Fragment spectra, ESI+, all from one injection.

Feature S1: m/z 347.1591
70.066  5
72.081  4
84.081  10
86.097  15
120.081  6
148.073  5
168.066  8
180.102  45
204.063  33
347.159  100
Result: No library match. No formula scored well. Small ions: 168.066 C8H10NO3+, 120.081 C8H10N+, 86.097 C5H12N+, 84.081 C5H10N+, 70.066 C4H8N+. Eluted at 2.6 min.

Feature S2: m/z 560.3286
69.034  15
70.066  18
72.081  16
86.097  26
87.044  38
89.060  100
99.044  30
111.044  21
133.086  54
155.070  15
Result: Composition C24H50NO13+; not identified further. A better scan would help confirm this. (p = 0.93). Eluted at 2.6 min.
Peak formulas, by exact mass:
  155.070 C8H11O3+
  133.086 C6H13O3+
  111.044 C6H7O2+
  99.044 C5H7O2+
  89.060 C4H9O2+
  87.044 C4H7O2+
  69.034 C4H5O+

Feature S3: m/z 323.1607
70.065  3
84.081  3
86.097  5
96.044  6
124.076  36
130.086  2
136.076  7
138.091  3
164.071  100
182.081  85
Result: Ion formula probably C16H23N2O5+. (p = 0.51). Eluted at 2.6 min.
Peak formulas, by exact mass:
  182.081 C9H12NO3+ (C7H11NO2 lost)
  164.071 C9H10NO2+ (C7H13NO3 lost)
  136.076 C8H10NO+ (C8H13NO4 lost)
  124.076 C7H10NO+ (C9H13NO4 lost)
  96.044 C5H6NO+
  86.097 C5H12N+

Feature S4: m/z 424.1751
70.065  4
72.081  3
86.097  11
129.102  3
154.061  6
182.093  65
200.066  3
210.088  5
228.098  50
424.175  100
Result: Ion formula probably C19H27ClN5O4+. This ion alone may not settle the call. (p = 0.60). Eluted at 2.7 min.
Peak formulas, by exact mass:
  424.175 precursor
  228.098 C9H14N3O4+ (C10H13ClN2 lost)
  210.088 C9H12N3O3+
  200.066 C7H10N3O4+
  182.093 C8H12N3O2+
  154.061 C6H8N3O2+
  129.102 C6H13N2O+
  86.097 C5H12N+
  72.081 C4H10N+
  70.065 C4H8N+

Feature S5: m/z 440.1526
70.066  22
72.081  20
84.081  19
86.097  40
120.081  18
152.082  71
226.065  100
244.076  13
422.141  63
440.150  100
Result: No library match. No formula scored well. Small ions: 152.082 C7H10N3O+, 120.081 C8H10N+, 86.097 C5H12N+, 84.081 C5H10N+, 72.081 C4H10N+, 70.066 C4H8N+. Eluted at 2.7 min.

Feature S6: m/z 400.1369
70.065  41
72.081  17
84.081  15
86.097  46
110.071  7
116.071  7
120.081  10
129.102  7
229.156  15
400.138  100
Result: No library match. No formula scored well. Small ions: 129.102 C6H13N2O+, 120.081 C8H10N+, 116.071 C5H10NO2+, 110.071 C5H8N3+, 86.097 C5H12N+, 84.081 C5H10N+, 72.081 C4H10N+, 70.065 C4H8N+. Eluted at 2.8 min.

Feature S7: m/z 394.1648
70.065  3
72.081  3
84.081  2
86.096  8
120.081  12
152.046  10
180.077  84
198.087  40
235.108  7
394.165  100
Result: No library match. No formula scored well. Small ions: 152.046 C6H6N3O2+, 120.081 C8H10N+, 86.096 C5H12N+. Eluted at 2.8 min.

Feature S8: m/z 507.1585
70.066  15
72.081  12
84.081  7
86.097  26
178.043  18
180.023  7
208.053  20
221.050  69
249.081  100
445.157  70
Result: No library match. No formula scored well. Small ions: 86.097 C5H12N+, 84.081 C5H10N+. Eluted at 2.8 min.

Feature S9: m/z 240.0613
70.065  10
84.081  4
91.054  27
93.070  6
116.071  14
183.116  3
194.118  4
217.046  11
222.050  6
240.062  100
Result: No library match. No formula scored well. Precursor loses H2O to 222.050. Small ions: 116.071 C5H10NO2+, 70.065 C4H8N+. Eluted at 2.8 min.

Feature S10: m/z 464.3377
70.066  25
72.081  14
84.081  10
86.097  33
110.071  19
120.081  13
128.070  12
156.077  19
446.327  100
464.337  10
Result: C27H46NO5+; most likely C27H45NO5 as [M+H]+. No structure assigned. (p = 0.81). Eluted at 2.9 min.
Possible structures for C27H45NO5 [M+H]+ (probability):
  CC1CCC2N(C1)CC1C(C(O)CC3(O)C1CC1C3CC(O)C3CC(O)CCC31C)C2(C)O, p=18%
  other, p=82%
Peak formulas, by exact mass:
  464.337 precursor
  446.327 C27H44NO4+ (H2O lost)
  128.070 C6H10NO2+
  120.081 C8H10N+
  86.097 C5H12N+
  84.081 C5H10N+
  72.081 C4H10N+
  70.066 C4H8N+

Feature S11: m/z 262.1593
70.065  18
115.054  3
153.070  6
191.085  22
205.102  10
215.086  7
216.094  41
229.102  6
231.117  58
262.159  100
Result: Tentatively Norcyclobenzaprine, CNCCC=C1c2ccccc2C=Cc2ccccc21 or a related isomer (C19H19N, [M+H]+). Likely class: Dibenzocycloheptenes. (p = 0.67). Eluted at 3.0 min.
Possible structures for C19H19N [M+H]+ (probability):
  Norcyclobenzaprine, CNCCC=C1c2ccccc2C=Cc2ccccc21, p=48%
  CNCCC=C1C=c2ccccc2=Cc2ccccc21, p=10%
  CNCC=CC12CC(c3ccccc31)c1ccccc12, p=6%
  other, p=36%
Peak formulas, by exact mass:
  262.159 precursor
  231.117 C18H15+ (CH5N lost)
  216.094 C17H12+•
  205.102 C16H13+ (C3H7N lost)
  191.085 C15H11+ (C4H9N lost)
  153.070 C12H9+ (C7H11N lost)
  115.054 C9H7+ (C10H13N lost)
  70.065 C4H8N+ (C15H12 lost)

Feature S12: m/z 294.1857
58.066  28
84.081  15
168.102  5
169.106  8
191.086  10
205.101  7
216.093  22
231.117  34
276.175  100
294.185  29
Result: Likely E-10-Hydroxyamitriptyline, CN(C)CCC=C1c2ccccc2CC(O)c2ccccc21 (C20H23NO, [M+H]+). Likely class: Dibenzocycloheptenes. (p = 0.71). Eluted at 3.0 min.
Possible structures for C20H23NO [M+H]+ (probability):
  E-10-Hydroxyamitriptyline, CN(C)CCC=C1c2ccccc2CC(O)c2ccccc21, p=71%
  CN(C)CCCC1(O)c2ccccc2C=Cc2ccccc21, p=5%
  other, p=24%
Peak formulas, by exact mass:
  294.185 precursor
  276.175 C20H22N+ (H2O lost)
  231.117 C18H15+ (C2H9NO lost)
  216.093 C17H12+•
  205.101 C16H13+ (C4H11NO lost)
  191.086 C15H11+ (C5H13NO lost)
  84.081 C5H10N+
  58.066 C3H8N+ dimethyliminium

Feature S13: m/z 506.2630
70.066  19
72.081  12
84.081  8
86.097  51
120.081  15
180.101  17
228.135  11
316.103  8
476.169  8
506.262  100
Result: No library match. No formula scored well. Small ions: 120.081 C8H10N+, 86.097 C5H12N+, 84.081 C5H10N+, 72.081 C4H10N+, 70.066 C4H8N+. Eluted at 3.1 min.

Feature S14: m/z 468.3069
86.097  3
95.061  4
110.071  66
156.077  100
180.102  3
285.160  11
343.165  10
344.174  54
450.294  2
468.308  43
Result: C24H42N3O6+; most likely C24H41N3O6 as [M+H]+. No structure assigned. A better scan would help confirm this. (p = 0.78). Eluted at 3.1 min.
Peak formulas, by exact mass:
  468.308 precursor
  156.077 C6H10N3O2+
  110.071 C5H8N3+

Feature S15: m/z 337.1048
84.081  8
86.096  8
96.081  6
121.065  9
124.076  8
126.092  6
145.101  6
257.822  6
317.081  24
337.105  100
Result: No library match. No formula scored well. Small ions: 145.101 C11H13+, 124.076 C7H10NO+, 121.065 C8H9O+, 96.081 C6H10N+, 86.096 C5H12N+, 84.081 C5H10N+. Eluted at 3.2 min.

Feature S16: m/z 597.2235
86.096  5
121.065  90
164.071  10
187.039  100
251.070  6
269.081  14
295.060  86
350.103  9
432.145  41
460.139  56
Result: Tentatively Cannabisin B, O=C(NCCc1ccc(O)cc1)C1=Cc2cc(O)c(O)cc2C(c2ccc(O)c(O)c2)C1C(=O)NCCc1ccc(O)cc1 (C34H32N2O8, [M+H]+). (p = 0.53). Eluted at 3.2 min.
Possible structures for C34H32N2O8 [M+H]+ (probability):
  Cannabisin B, O=C(NCCc1ccc(O)cc1)C1=Cc2cc(O)c(O)cc2C(c2ccc(O)c(O)c2)C1C(=O)NCCc1ccc(O)cc1, p=53%
  O=C(C=C1c2ccc(O)c(O)c2C(c2ccc(O)c(O)c2)C1C(=O)NCCc1ccc(O)cc1)NCCc1ccc(O)cc1, p=5%
  O=C(C=C1c2cc(O)c(O)cc2C(c2ccc(O)c(O)c2)C1C(=O)NCCc1ccc(O)cc1)NCCc1ccc(O)cc1, p=4%
  O=C(NCCc1ccc(O)cc1)C1C(=Cc2ccc(O)c(O)c2)C(=O)N(CCc2ccc(O)cc2)C1c1ccc(O)c(O)c1, p=3%
  other, p=35%
Peak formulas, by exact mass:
  460.139 C26H22NO7+ (C8H11NO lost)
  432.145 C25H22NO6+ (C9H11NO2 lost)
  350.103 C20H16NO5+
  295.060 C17H11O5+
  269.081 C16H13O4+
  251.070 C16H11O3+
  187.039 C11H7O3+
  164.071 C9H10NO2+
  121.065 C8H9O+
  86.096 C5H12N+

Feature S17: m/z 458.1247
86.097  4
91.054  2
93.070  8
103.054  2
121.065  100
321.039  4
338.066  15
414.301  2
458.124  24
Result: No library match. No formula scored well. Small ions: 121.065 C8H9O+, 93.070 C7H9+. Eluted at 3.2 min.

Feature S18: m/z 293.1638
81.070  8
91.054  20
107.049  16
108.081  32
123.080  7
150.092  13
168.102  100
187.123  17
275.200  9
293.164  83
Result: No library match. No formula scored well. Small ions: 150.092 C9H12NO+, 123.080 C8H11O+, 108.081 C7H10N+, 107.049 C7H7O+, 91.054 C7H7+, 81.070 C6H9+. Eluted at 3.2 min.

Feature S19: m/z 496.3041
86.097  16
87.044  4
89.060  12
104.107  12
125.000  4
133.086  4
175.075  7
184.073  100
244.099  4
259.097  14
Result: Likely the lipid PC 15:0 (C23H46NO8P, [M+H]+). (p = 0.90). Eluted at 3.3 min.
Peak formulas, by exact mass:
  259.097 C15H15O4+
  184.073 C5H15NO4P+
  175.075 C11H11O2+
  104.107 C5H14NO+
  89.060 C4H9O2+
  86.097 C5H12N+

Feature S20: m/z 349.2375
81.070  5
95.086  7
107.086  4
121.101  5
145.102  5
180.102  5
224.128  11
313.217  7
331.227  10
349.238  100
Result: C21H33O4+; most likely C21H32O4 as [M+H]+. No structure assigned. (p = 0.75). Eluted at 3.3 min.
Possible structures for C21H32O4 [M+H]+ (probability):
  Alfadolone, CC12CC(=O)C3C(CCC4CC(O)CCC43C)C1CCC2C(=O)CO, p=34%
  CC(=O)C1(O)CCC2C3CCC4CC(O)CCC4(C)C3C(=O)CC21C, p=21%
  CC12CCC(O)CC1CCC1C2C(=O)CC2(C)C1CCC21OCCO1, p=14%
  CCC1(O)CC(O)C2C3CCC4CC(=O)C=C(O)C4(C)C3CCC21C, p=8%
  other, p=23%
Peak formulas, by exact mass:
  349.238 precursor
  331.227 C21H31O3+ (H2O lost)
  313.217 C21H29O2+ (2 H2O lost)
  145.102 C11H13+
  121.101 C9H13+
  107.086 C8H11+
  95.086 C7H11+
  81.070 C6H9+

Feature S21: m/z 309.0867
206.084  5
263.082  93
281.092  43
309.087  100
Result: Likely Flazin, O=C(O)c1cc2c([nH]c3ccccc32)c(-c2ccc(CO)o2)n1 (C17H12N2O4, [M+H]+). (p = 0.76). Eluted at 3.4 min.
Possible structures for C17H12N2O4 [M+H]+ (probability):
  Flazin, O=C(O)c1cc2c([nH]c3ccccc32)c(-c2ccc(CO)o2)n1, p=76%
  other, p=24%
Peak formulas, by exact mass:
  309.087 precursor
  281.092 C16H13N2O3+ (CO lost)
  263.082 C16H11N2O2+ (CH2O2 lost)

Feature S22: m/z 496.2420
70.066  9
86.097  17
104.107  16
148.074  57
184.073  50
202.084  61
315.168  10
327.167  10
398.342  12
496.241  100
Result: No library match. Formula candidates: C23H40NNaO7P+ (81% of fragment height). Small ions: 104.107 C5H14NO+, 86.097 C5H12N+. Eluted at 3.4 min.

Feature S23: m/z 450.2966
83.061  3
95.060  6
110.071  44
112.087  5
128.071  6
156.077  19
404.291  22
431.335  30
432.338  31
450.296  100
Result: C24H40N3O5+; most likely C24H39N3O5 as [M+H]+. No structure assigned. A better scan would help confirm this. (p = 0.73). Eluted at 3.5 min.
Peak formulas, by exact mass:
  450.296 precursor
  404.291 C23H38N3O3+ (CH2O2 lost)
  156.077 C6H10N3O2+
  128.071 C6H10NO2+
  112.087 C5H10N3+
  110.071 C5H8N3+
  95.060 C5H7N2+
  83.061 C4H7N2+

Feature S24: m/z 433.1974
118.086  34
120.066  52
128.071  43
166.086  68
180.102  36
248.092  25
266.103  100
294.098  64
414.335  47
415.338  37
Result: Composition C22H29N2O7+; not identified further. A better scan would help confirm this. (p = 0.94). Eluted at 3.5 min.
Peak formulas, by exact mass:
  294.098 C14H16NO6+ (C8H13NO lost)
  266.103 C13H16NO5+ (C9H13NO2 lost)
  248.092 C13H14NO4+ (C9H15NO3 lost)
  180.102 C10H14NO2+
  166.086 C9H12NO2+
  128.071 C6H10NO2+
  120.066 C4H10NO3+
  118.086 C5H12NO2+

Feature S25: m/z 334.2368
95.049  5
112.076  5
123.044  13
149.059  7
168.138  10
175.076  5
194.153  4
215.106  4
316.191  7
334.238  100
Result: Ion formula probably C20H32NO3+. A better scan would help confirm this. (p = 0.85). Eluted at 3.5 min.
Peak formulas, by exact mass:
  334.238 precursor
  194.153 C12H20NO+ (C8H12O2 lost)
  175.076 C11H11O2+ (C9H21NO lost)
  168.138 C10H18NO+ (C10H14O2 lost)
  149.059 C9H9O2+ (C11H23NO lost)
  123.044 C7H7O2+
  112.076 C6H10NO+
  95.049 C6H7O+

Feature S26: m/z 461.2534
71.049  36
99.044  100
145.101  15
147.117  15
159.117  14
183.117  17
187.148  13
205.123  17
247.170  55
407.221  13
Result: C26H37O7+; most likely C26H36O7 as [M+H]+. No structure assigned. (p = 0.75). Eluted at 3.5 min.
Peak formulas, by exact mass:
  407.221 C26H31O4+ (3 H2O lost)
  247.170 C16H23O2+
  205.123 C13H17O2+
  187.148 C14H19+
  183.117 C14H15+
  159.117 C12H15+
  147.117 C11H15+
  145.101 C11H13+
  99.044 C5H7O2+
  71.049 C4H7O+

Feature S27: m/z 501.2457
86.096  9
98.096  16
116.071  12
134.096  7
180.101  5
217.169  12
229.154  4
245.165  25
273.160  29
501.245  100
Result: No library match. No formula scored well. Small ions: 134.096 C9H12N+, 116.071 C5H10NO2+, 98.096 C6H12N+, 86.096 C5H12N+. Eluted at 3.5 min.

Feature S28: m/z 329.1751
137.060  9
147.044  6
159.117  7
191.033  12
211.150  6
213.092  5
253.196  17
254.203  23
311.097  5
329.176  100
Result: C20H25O4+; most likely C20H24O4 as [M+H]+. No structure assigned. A better scan would help confirm this. (p = 0.82). Eluted at 3.6 min.
Peak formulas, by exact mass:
  329.176 precursor
  213.092 C14H13O2+ (C6H12O2 lost)
  191.033 C10H7O4+ (C10H18 lost)
  159.117 C12H15+ (C8H10O4 lost)
  147.044 C9H7O2+ (C11H18O2 lost)
  137.060 C8H9O2+ (C12H16O2 lost)

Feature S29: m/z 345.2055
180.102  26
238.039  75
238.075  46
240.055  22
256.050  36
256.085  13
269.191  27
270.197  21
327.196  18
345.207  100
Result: Composition C21H29O4+; not identified further. A better scan would help confirm this. Much of the strong signal is not assigned to this ion. Eluted at 3.6 min.

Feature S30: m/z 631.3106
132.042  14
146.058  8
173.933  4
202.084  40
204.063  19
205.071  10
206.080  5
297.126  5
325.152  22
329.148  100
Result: Ion formula probably C33H44N4NaO7+. (p = 0.51). Eluted at 3.7 min.
Possible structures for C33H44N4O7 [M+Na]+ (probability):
  CCC1=C(C)C(Cc2[nH]c(Cc3[nH]c(CC4NC(=O)C(C)=C4CCO)c(C)c3CCC(=O)O)c(CCC(=O)O)c2C)NC1=O, p=25%
  other, p=75%
Peak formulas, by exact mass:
  329.148 C16H22N2NaO4+
  325.152 C17H22N2NaO3+
  204.063 C9H11NNaO3+
  202.084 C10H13NNaO2+
  146.058 C7H9NNaO+
  132.042 C6H7NNaO+

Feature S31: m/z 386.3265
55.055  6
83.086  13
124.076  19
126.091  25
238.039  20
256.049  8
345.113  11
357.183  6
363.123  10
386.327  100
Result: Ion formula probably C22H44NO4+. (p = 0.76). Eluted at 3.7 min.
Peak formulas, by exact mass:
  386.327 precursor
  126.091 C7H12NO+
  124.076 C7H10NO+
  83.086 C6H11+
  55.055 C4H7+

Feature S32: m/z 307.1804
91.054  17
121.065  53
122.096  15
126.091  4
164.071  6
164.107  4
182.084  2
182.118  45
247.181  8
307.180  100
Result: Tentatively Lepidiline C, COc1cccc(C[n+]2cn(Cc3ccccc3)c(C)c2C)c1 or a related isomer (C20H23N2O, [M]+). (p = 0.61). Eluted at 3.7 min.
Possible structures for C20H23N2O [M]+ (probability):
  Lepidiline C, COc1cccc(C[n+]2cn(Cc3ccccc3)c(C)c2C)c1, p=37%
  other, p=63%
Peak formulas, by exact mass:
  307.180 precursor
  164.107 C10H14NO+ (C10H9N lost)
  126.091 C7H12NO+ (C13H11N lost)
  122.096 C8H12N+ (C12H11NO lost)
  121.065 C8H9O+ (C12H14N2 lost)
  91.054 C7H7+

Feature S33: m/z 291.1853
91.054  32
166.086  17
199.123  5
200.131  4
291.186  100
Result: Tentatively 1,3-dibenzyl-2,4,5-trimethyl-1H-imidazol-3-ium, Cc1c(C)[n+](Cc2ccccc2)c(C)n1Cc1ccccc1 (C20H23N2, [M]+). (p = 0.61). Eluted at 3.7 min.
Possible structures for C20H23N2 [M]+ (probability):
  1,3-dibenzyl-2,4,5-trimethyl-1H-imidazol-3-ium, Cc1c(C)[n+](Cc2ccccc2)c(C)n1Cc1ccccc1, p=61%
  other, p=39%
Peak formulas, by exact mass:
  291.186 precursor
  200.131 C13H16N2+•
  199.123 C13H15N2+ (C7H8 lost)
  91.054 C7H7+

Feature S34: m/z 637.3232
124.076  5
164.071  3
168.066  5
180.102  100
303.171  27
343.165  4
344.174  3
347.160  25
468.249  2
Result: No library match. Formula candidates: C34H45N4O8+ (100% of fragment height). Small ions: 168.066 C8H10NO3+, 124.076 C7H10NO+. Eluted at 3.7 min.

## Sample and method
Species: Homo sapiens
Acquired on: Q Exactive
Treatment: Rox diet
Clinical group: rheumatoid arthritis
Material: feces
Time: 14 days before diet
Title: Pilot Data - Human Rheumatoid arthritis
Keywords: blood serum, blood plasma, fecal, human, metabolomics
